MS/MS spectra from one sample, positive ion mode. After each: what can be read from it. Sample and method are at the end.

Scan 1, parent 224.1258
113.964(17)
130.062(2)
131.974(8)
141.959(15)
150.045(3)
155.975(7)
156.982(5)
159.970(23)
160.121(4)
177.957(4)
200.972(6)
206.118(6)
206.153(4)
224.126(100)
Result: Likely inorganic or metal-containing ion. Retention time: 340 s.

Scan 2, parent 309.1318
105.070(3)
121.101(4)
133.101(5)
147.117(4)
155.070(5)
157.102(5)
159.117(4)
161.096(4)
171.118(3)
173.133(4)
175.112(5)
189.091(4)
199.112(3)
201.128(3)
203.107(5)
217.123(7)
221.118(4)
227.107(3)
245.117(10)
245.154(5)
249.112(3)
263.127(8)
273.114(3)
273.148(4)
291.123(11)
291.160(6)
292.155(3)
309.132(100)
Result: Mass differences fit CH2O2 to 263.127, C2H4O2 to 249.112, CH2O2 + H2O to 245.117. Low-mass fragments fit 173.133 C13H17+, 159.117 C12H15+, 157.102 C12H13+, 155.070 C8H11O3+, 147.117 C11H15+, 133.101 C10H13+, 121.101 C9H13+, 105.070 C8H9+. Retention time: 342 s.

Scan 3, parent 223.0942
81.070(3) <C6H9+ loss of C4H7NaO4>
83.049(4) <C5H7O+ loss of C5H9NaO3>
91.054(4) <C7H7+ loss of C3H9NaO4>
93.070(6) <C7H9+ loss of C3H7NaO4>
105.070(3) <C8H9+ loss of C2H7NaO4>
107.086(6) <C8H11+ loss of C2H5NaO4>
109.065(5) <C7H9O+ loss of C3H7NaO3>
119.086(8) <C9H11+ loss of CH5NaO4>
121.065(7) <C8H9O+ loss of C2H7NaO3>
121.101(4) <C9H13+ loss of CH3NaO4>
123.080(5) <C8H11O+ loss of C2H5NaO3>
125.060(6) <C7H9O2+ loss of C3H7NaO2>
131.086(4) <C10H11+ loss of H5NaO4>
133.101(4)
135.081(14) <C9H11O+ loss of CH5NaO3>
135.117(4)
139.076(3) <C8H11O2+ loss of C2H5NaO2>
145.101(7)
149.096(7) <C10H13O+ loss of H3NaO3>
159.117(11)
163.076(7) <C10H11O2+ loss of H5NaO2>
163.112(10)
176.980(5)
177.091(5)
177.128(10)
199.997(8)
205.122(15)
223.095(100) <precursor>
Result: Ion C10H16NaO4+, likely [M+Na]+ of C10H16O4; structure open. Retention time: 351 s.

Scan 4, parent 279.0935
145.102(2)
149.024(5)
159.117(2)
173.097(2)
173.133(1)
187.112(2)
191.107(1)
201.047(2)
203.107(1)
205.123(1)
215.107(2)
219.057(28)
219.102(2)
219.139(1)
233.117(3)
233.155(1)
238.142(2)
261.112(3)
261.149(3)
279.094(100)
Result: Tentative composition C18H16OP+. A better scan would help confirm this. Retention time: 352 s.

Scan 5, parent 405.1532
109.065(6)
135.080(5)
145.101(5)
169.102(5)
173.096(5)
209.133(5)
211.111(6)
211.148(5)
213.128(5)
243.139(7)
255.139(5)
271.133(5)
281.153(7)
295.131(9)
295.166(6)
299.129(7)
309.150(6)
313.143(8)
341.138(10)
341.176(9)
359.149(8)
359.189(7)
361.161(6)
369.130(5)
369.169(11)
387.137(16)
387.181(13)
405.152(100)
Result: Likely metal adduct ion. Retention time: 354 s.

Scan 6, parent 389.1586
113.060(4) <C6H9O2+>
157.101(4) <C12H13+>
169.102(5) <C13H13+>
175.076(3) <C11H11O2+>
177.092(4) <C11H13O2+>
185.096(3) <C13H13O+>
189.090(4) <C12H13O2+>
195.118(3) <C15H15+ loss of C6H10O7>
231.102(4) <C14H15O3+ loss of C7H10O4>
241.123(3) <C16H17O2+ loss of C5H8O5>
255.139(3) <C17H19O2+ loss of C4H6O5>
281.155(3)
283.133(4) <C18H19O3+ loss of C3H6O4>
283.168(3)
297.150(4)
311.129(3) <C19H19O4+ loss of C2H6O3>
325.143(6) <C20H21O4+ loss of CH2O2 + H2O>
325.177(4)
327.158(4)
343.154(8) <C20H23O5+ loss of CH2O2>
343.191(5)
345.167(4)
353.137(3)
353.176(4)
371.109(3)
371.148(8) <C21H23O6+ loss of H2O>
371.187(8)
389.158(100) <precursor>
Result: Tentative composition C21H25O7+. A better scan would help confirm this. Retention time: 357 s.

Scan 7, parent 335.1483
107.086(7) <C8H11+>
145.101(7) <C11H13+ loss of C7H10O6>
157.101(6) <C12H13+ loss of C6H10O6>
159.117(9) <C12H15+ loss of C6H8O6>
171.117(8) <C13H15+ loss of C5H8O6>
183.117(8) <C14H15+ loss of C4H8O6>
185.096(7) <C13H13O+ loss of C5H10O5>
185.133(8) <C14H17+ loss of C4H6O6>
201.128(8) <C14H17O+ loss of C4H6O5>
207.100(11)
211.112(6) <C15H15O+ loss of C3H8O5>
215.107(6) <C14H15O2+ loss of C4H8O4>
225.127(7) <C16H17O+ loss of C2H6O5>
227.143(6) <C16H19O+ loss of C2H4O5>
229.121(12)
231.139(6) <C15H19O2+ loss of C3H4O4>
243.139(16) <C16H19O2+ loss of C2H4O4>
247.133(7) <C15H19O3+ loss of C3H4O3>
271.133(22) <C17H19O3+ loss of CH2O2 + H2O>
271.169(12)
273.149(7) <C17H21O3+ loss of CH2O3>
275.128(7) <C16H19O4+ loss of C2H4O2>
289.144(20) <C17H21O4+ loss of CH2O2>
299.127(8) <C18H19O4+ loss of 2 H2O>
299.164(10)
317.138(27) <C18H21O5+ loss of H2O>
317.176(18)
335.148(100) <precursor>
Result: Ion C18H23O6+, likely [M+H]+ of C18H22O6; structure open. Retention time: 357 s.

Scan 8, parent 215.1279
81.070(6) <C6H9+ loss of C5H10O4>
91.054(18) <C7H7+ loss of C4H12O4>
93.070(5) <C7H9+ loss of C4H10O4>
105.070(11) <C8H9+ loss of C3H10O4>
107.086(13) <C8H11+ loss of C3H8O4>
109.101(23) <C8H13+ loss of C3H6O4>
119.086(4) <C9H11+ loss of C2H8O4>
123.117(5) <C9H15+ loss of C2H4O4>
133.101(100) <C10H13+ loss of CH6O4>
143.086(6) <C11H11+ loss of H8O4>
151.112(54) <C10H15O+ loss of CH2O2 + H2O>
161.096(19) <C11H13O+ loss of 3 H2O>
179.107(9) <C11H15O2+ loss of 2 H2O>
197.117(6) <C11H17O3+ loss of H2O>
215.128(84) <precursor>
Result: Tentatively the lipid FA 11:2;O2 (C11H18O4, [M+H]+). Retention time: 358 s.

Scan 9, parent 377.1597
95.085(24) <C7H11+>
157.102(29) <C12H13+>
159.117(32) <C12H15+>
171.117(32) <C13H15+>
185.097(25) <C13H13O+ loss of C7H12O6>
185.132(27) <C14H17+ loss of C6H8O7>
213.128(27) <C15H17O+ loss of C5H8O6>
215.107(32) <C14H15O2+ loss of C6H10O5>
227.144(25) <C16H19O+ loss of C4H6O6>
229.123(33) <C15H17O2+ loss of C5H8O5>
241.123(43) <C16H17O2+ loss of C4H8O5>
255.138(37) <C17H19O2+ loss of C3H6O5>
269.154(47) <C18H21O2+ loss of C2H4O5>
271.170(27) <C18H23O2+ loss of C2H2O5>
273.112(28) <C16H17O4+ loss of C4H8O3>
273.150(31) <C17H21O3+ loss of C3H4O4>
283.133(28) <C18H19O3+ loss of C2H6O4>
287.164(33) <C18H23O3+ loss of C2H2O4>
297.149(59) <C19H21O3+ loss of CH4O4>
301.107(28) <C17H17O5+ loss of C3H8O2>
315.123(31) <C18H19O5+ loss of C2H6O2>
315.159(86) <C19H23O4+ loss of CH2O3>
333.133(29) <C18H21O6+ loss of C2H4O>
333.170(54) <C19H25O5+ loss of CO2>
343.117(27) <C19H19O6+ loss of CH6O>
343.155(53)
361.127(37)
361.165(100)
Result: Ion formula C20H25O7+; adduct and structure open. Retention time: 359 s.

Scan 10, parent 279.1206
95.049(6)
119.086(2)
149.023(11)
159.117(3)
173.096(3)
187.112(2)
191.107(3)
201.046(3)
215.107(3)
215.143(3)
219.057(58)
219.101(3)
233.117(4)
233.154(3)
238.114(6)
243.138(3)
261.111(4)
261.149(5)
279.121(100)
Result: Ion formula C13H20NaO5+; adduct and structure open. This ion alone may not settle the call. Retention time: 361 s.

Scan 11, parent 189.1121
83.086(100) <C6H11+ loss of C3H6O4>
93.070(6) <C7H9+ loss of C2H8O4>
111.081(62) <C7H11O+ loss of C2H6O3>
129.091(6) <C7H13O2+ loss of C2H4O2>
139.076(23) <C8H11O2+ loss of CH6O2>
143.107(10) <C8H15O2+ loss of CH2O2>
157.086(26) <C8H13O3+ loss of CH4O>
189.114(27) <precursor>
Result: Tentatively Suberic acid monomethyl ester, COC(=O)CCCCCCC(=O)O or a related isomer (C9H16O4, [M+H]+). Retention time: 366 s.
Possible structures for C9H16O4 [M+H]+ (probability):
- Suberic acid monomethyl ester, COC(=O)CCCCCCC(=O)O: 35%
- Azelaic acid, O=C(O)CCCCCCCC(=O)O: 10%
- something else: 55%

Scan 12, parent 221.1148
85.029(2) <C4H5O2+ loss of C7H13NaO>
90.977(11)
93.070(2) <C7H9+ loss of C4H9NaO3>
95.049(2) <C6H7O+ loss of C5H11NaO2>
95.085(3) <C7H11+ loss of C4H7NaO3>
99.044(2) <C5H7O2+ loss of C6H11NaO>
105.070(3) <C8H9+ loss of C3H9NaO3>
107.086(2) <C8H11+ loss of C3H7NaO3>
119.086(2) <C9H11+ loss of C2H7NaO3>
121.065(2) <C8H9O+ loss of C3H9NaO2>
121.101(2) <C9H13+ loss of C2H5NaO3>
133.101(5) <C10H13+ loss of CH5NaO3>
135.081(2) <C9H11O+ loss of C2H7NaO2>
137.060(3) <C8H9O2+ loss of C3H9NaO>
137.096(10) <C9H13O+ loss of C2H5NaO2>
147.080(2) <C10H11O+ loss of CH7NaO2>
147.117(2) <C11H15+ loss of H3NaO3>
157.102(2)
161.096(10) <C11H13O+ loss of H5NaO2>
161.132(2)
163.075(8)
165.054(4)
175.076(3)
175.112(9)
179.107(4) <C11H15O2+ loss of H3NaO>
193.122(3)
203.106(8)
221.115(100) <precursor>
Result: Ion C11H18NaO3+, likely [M+Na]+ of C11H18O3; structure open. A better scan would help confirm this. Retention time: 368 s.

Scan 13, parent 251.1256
81.070(3) <C6H9+ loss of C6H11NaO4>
93.070(4) <C7H9+ loss of C5H11NaO4>
95.049(4) <C6H7O+ loss of C6H13NaO3>
95.086(3) <C7H11+ loss of C5H9NaO4>
107.085(3) <C8H11+ loss of C4H9NaO4>
109.065(3) <C7H9O+ loss of C5H11NaO3>
111.044(3) <C6H7O2+ loss of C6H13NaO2>
121.101(4) <C9H13+ loss of C3H7NaO4>
123.081(3) <C8H11O+ loss of C4H9NaO3>
125.060(3) <C7H9O2+ loss of C5H11NaO2>
135.044(4) <C8H7O2+ loss of C4H13NaO2>
135.081(3) <C9H11O+ loss of C3H9NaO3>
137.059(3) <C8H9O2+ loss of C4H11NaO2>
145.101(5) <C11H13+ loss of CH7NaO4>
149.096(5) <C10H13O+ loss of C2H7NaO3>
159.117(4) <C12H15+ loss of H5NaO4>
163.112(4) <C11H15O+ loss of CH5NaO3>
173.096(4) <C12H13O+ loss of H7NaO3>
177.091(5) <C11H13O2+ loss of CH7NaO2>
191.107(10) <C12H15O2+ loss of H5NaO2>
205.085(4)
205.123(10)
209.117(4) <C12H17O3+ loss of H3NaO>
215.107(3)
219.102(5)
233.117(11)
233.154(4)
251.126(100) <precursor>
Result: Ion C12H20NaO4+, likely [M+Na]+ of C12H20O4; structure open. A better scan would help confirm this. Retention time: 369 s.

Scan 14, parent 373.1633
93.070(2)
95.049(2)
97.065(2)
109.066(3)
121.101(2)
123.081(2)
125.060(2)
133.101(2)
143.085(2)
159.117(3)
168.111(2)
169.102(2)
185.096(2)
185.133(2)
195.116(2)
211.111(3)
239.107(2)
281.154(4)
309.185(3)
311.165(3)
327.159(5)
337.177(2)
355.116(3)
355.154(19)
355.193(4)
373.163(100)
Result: Tentative composition C19H26NaO6+. A better scan would help confirm this. Retention time: 372 s.

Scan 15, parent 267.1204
93.070(4) <C7H9+ loss of C5H11NaO5>
95.049(25) <C6H7O+ loss of C6H13NaO4>
99.044(4) <C5H7O2+ loss of C7H13NaO3>
107.086(5) <C8H11+ loss of C4H9NaO5>
109.065(9) <C7H9O+ loss of C5H11NaO4>
119.086(3) <C9H11+ loss of C3H9NaO5>
121.101(4) <C9H13+ loss of C3H7NaO5>
131.086(3) <C10H11+ loss of C2H9NaO5>
133.101(6) <C10H13+ loss of C2H7NaO5>
145.102(4) <C11H13+ loss of CH7NaO5>
147.117(4) <C11H15+ loss of CH5NaO5>
149.096(5) <C10H13O+ loss of C2H7NaO4>
151.076(3) <C9H11O2+ loss of C3H9NaO3>
161.133(3)
175.112(3) <C12H15O+ loss of H5NaO4>
179.107(4) <C11H15O2+ loss of CH5NaO3>
185.133(3)
189.128(10)
203.107(4)
203.143(5)
207.102(3) <C12H15O3+ loss of H5NaO2>
207.138(3)
221.118(6)
221.153(7)
231.138(8)
249.111(4)
249.148(14)
267.121(100) <precursor>
Result: Tentative composition C12H20NaO5+. Retention time: 373 s.

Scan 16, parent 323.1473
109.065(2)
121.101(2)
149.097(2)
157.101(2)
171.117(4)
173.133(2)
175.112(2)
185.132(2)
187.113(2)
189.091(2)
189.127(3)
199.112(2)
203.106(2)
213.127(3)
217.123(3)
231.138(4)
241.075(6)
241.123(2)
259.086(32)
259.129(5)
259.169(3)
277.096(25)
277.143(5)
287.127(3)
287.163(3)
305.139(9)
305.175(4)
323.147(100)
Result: Tentative composition C15H24NaO6+. A better scan would help confirm this. Retention time: 373 s.

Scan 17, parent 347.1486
93.070(7) <C7H9+>
119.086(6) <C9H11+>
133.101(5) <C10H13+>
159.117(5) <C12H15+ loss of C7H8O6>
171.117(8) <C13H15+ loss of C6H8O6>
173.096(7) <C12H13O+ loss of C7H10O5>
185.133(7) <C14H17+ loss of C5H6O6>
195.117(6) <C15H15+ loss of C4H8O6>
199.112(8) <C14H15O+ loss of C5H8O5>
209.133(7) <C16H17+ loss of C3H6O6>
213.128(9) <C15H17O+ loss of C4H6O5>
223.112(6) <C16H15O+ loss of C3H8O5>
227.107(6) <C15H15O2+ loss of C4H8O4>
227.143(6) <C16H19O+ loss of C3H4O5>
237.129(6) <C17H17O+ loss of C2H6O5>
241.122(6) <C16H17O2+ loss of C3H6O4>
255.139(11) <C17H19O2+ loss of C2H4O4>
273.149(6) <C17H21O3+ loss of C2H2O3>
283.133(12) <C18H19O3+ loss of CH2O2 + H2O>
283.169(13)
287.129(6)
301.144(12) <C18H21O4+ loss of CH2O2>
301.180(13)
311.127(6) <C19H19O4+ loss of 2 H2O>
311.162(6)
329.138(15) <C19H21O5+ loss of H2O>
329.176(17)
347.148(100) <precursor>
Result: Ion C19H23O6+, likely [M+H]+ of C19H22O6; structure open. Retention time: 374 s.
Possible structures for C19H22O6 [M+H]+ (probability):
- Gibberellic acid, C=C1CC23CC1(O)CCC2C12C=CC(O)C(C)(C(=O)O1)C2C3C(=O)O: 17%
- Ponalactone A, CC(C)C1OC(=O)C=C2C1=CC1OC(=O)C3(C)C(O)C4OC4C2(C)C13: 6%
- something else: 77%

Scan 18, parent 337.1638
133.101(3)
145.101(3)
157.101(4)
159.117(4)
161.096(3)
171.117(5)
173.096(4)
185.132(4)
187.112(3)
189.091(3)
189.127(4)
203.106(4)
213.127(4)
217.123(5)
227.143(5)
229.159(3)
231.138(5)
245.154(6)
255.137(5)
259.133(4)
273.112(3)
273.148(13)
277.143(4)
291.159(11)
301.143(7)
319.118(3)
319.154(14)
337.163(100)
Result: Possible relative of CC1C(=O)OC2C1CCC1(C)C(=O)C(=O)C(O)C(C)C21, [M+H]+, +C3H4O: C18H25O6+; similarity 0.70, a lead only. Tentative formulas, best first: C18H25O6+ (score 0.88, explains 96%). If right, neutral C18H24O6, [M+H]+. Under C18H25O6+: peaks explained: 319.154 C18H23O5+, 301.143 C18H21O4+, 291.159 C17H23O4+, 277.143 C16H21O4+, 273.148 C17H21O3+, 273.112 C16H17O4+, 259.133 C16H19O3+, 255.137 C17H19O2+, 245.154 C16H21O2+, 231.138 C15H19O2+, 229.159 C16H21O+, 227.143 C16H19O+, 217.123 C14H17O2+, 213.127 C15H17O+, 203.106 C13H15O2+, 189.127 C13H17O+, 189.091 C12H13O2+, 187.112 C13H15O+, 185.132 C14H17+, 173.096 C12H13O+, 171.117 C13H15+, 161.096 C11H13O+, 159.117 C12H15+, 157.101 C12H13+, 145.101 C11H13+, 133.101 C10H13+. Mass differences fit H2O to 319.154, 2 H2O to 301.143, CH2O2 to 291.159, CH2O2 + H2O to 273.148. Retention time: 381 s.

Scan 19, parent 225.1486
81.070(17) <C6H9+ loss of C7H12O3>
87.044(7) <C4H7O2+ loss of C9H14O>
88.022(43)
93.070(11) <C7H9+ loss of C6H12O3>
95.086(27) <C7H11+ loss of C6H10O3>
97.065(8) <C6H9O+ loss of C7H12O2>
105.070(11) <C8H9+ loss of C5H12O3>
107.086(13) <C8H11+ loss of C5H10O3>
109.101(13) <C8H13+ loss of C5H8O3>
111.081(6) <C7H11O+ loss of C6H10O2>
119.086(12) <C9H11+ loss of C4H10O3>
119.994(20)
121.102(11) <C9H13+ loss of C4H8O3>
123.080(12) <C8H11O+ loss of C5H10O2>
123.117(8) <C9H15+ loss of C4H6O3>
125.060(8) <C7H9O2+ loss of C6H12O>
147.117(19) <C11H15+ loss of C2H6O3>
149.096(9) <C10H13O+ loss of C3H8O2>
161.133(10) <C12H17+ loss of CH2O2 + H2O>
165.128(13) <C11H17O+ loss of C2H4O2>
171.117(7) <C13H15+ loss of 3 H2O>
179.107(9) <C11H15O2+ loss of C2H6O>
183.138(15) <C11H19O2+ loss of C2H2O>
189.127(7) <C13H17O+ loss of 2 H2O>
197.154(12) <C12H21O2+ loss of CO>
207.102(6)
207.138(14) <C13H19O2+ loss of H2O>
225.149(100) <precursor>
Result: Ion formula C13H21O3+; adduct and structure open. Retention time: 382 s.

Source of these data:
Source given for the study: environmental samples
MS platform: Q Exactive
Sample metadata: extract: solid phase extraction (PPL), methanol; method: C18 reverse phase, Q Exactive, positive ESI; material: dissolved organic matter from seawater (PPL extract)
Study: Lab ETNP 2017 and 2018
